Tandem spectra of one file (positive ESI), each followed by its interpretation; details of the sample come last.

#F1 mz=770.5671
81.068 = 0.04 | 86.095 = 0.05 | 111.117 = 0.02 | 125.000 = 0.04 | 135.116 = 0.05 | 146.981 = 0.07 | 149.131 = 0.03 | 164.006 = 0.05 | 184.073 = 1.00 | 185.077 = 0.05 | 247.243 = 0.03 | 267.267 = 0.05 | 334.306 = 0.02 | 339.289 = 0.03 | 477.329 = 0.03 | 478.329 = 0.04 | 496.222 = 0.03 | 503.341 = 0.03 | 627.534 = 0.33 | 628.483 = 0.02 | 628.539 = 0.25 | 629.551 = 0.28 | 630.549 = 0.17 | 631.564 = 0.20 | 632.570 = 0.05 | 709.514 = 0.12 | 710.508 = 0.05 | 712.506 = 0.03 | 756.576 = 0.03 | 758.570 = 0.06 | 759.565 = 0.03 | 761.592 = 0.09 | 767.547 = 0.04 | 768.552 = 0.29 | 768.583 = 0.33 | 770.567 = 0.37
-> Tentative composition C43H81NO8P+. Confidence 0.83. Observed at 12.2 min.
Peak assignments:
135.116 = C10H15+
184.073 = C5H15NO4P+
267.267 = C18H35O+
627.534 = C41H71O4+
628.539 = C37H75NO4P+
629.551 = C41H73O4+
631.564 = C41H75O4+
709.514 = C41H74O7P+ loss of C2H7NO
710.508 = C40H73NO7P+ loss of C3H8O
770.567 = C43H81NO8P+ (precursor)

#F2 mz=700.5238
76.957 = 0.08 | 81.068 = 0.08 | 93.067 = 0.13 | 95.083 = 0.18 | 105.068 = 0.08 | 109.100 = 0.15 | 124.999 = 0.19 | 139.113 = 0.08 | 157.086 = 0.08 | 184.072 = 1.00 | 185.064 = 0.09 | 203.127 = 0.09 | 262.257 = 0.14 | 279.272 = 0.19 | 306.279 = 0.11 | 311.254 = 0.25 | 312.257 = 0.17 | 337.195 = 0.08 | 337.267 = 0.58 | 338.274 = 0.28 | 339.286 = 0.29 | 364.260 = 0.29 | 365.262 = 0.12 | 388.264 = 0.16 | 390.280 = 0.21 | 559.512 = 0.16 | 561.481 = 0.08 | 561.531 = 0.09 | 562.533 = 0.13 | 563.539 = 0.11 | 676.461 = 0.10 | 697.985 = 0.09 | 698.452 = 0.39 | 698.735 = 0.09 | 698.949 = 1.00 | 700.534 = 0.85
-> Tentative composition C39H75NO7P+. This scan alone may not settle the call. Observed at 12.2 min.

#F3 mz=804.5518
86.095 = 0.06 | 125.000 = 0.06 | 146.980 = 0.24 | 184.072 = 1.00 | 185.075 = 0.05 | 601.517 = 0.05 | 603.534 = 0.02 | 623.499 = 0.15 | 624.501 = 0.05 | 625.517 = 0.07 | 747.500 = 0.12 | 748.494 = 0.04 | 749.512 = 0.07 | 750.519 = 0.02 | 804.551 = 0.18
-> Likely the lipid PC 38:7 (C46H78NO8P, [M+H]+). This scan alone may not settle the call. Confidence 0.82. Observed at 12.6 min.
Peak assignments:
86.095 = C5H12N+
125.000 = C2H6O4P+
184.072 = C5H15NO4P+
601.517 = C39H69O4+
804.551 = C46H79NO8P+ (precursor)

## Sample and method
Sample origin: Mus musculus
Acquired on: Bruker impact HD (Q-TOF)
Sample: time: embryonic day 15.5
Project: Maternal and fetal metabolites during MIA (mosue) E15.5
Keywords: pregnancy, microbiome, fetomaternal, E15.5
